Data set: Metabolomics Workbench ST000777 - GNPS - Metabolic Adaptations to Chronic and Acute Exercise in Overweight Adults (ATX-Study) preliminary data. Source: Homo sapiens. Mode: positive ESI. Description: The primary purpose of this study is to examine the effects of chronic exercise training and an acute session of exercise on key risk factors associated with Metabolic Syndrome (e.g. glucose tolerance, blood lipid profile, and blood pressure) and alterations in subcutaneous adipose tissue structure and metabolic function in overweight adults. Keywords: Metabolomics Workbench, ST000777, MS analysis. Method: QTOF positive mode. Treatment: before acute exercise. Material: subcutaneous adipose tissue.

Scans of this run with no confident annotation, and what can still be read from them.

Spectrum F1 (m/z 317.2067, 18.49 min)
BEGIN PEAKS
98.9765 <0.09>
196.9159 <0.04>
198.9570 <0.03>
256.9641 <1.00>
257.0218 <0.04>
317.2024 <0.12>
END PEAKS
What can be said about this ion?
Tentative composition C18H30NaO3+. Another ion of the same compound would help confirm this. Some main peaks are unassigned, so the spectrum may be mixed.

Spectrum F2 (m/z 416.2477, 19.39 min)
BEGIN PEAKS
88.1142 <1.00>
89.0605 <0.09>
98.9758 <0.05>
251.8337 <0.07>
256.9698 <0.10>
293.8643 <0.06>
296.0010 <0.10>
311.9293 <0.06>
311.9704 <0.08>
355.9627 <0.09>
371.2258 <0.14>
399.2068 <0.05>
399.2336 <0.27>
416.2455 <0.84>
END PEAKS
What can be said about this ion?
Neutral losses: CH3NO to 371.2258. Low-mass fragments fit 89.0605 C4H9O2+.

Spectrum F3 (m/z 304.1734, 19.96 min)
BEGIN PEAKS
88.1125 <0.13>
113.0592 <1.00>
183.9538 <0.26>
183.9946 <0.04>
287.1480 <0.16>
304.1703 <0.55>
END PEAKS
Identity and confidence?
Candidate ion formulas, none certain: C14H26NO6+, score 0.84. Under C14H26NO6+: assigned ions: 287.1480 C14H23O6+, 113.0592 C6H9O2+. Neutral losses: NH3 to 287.1480.
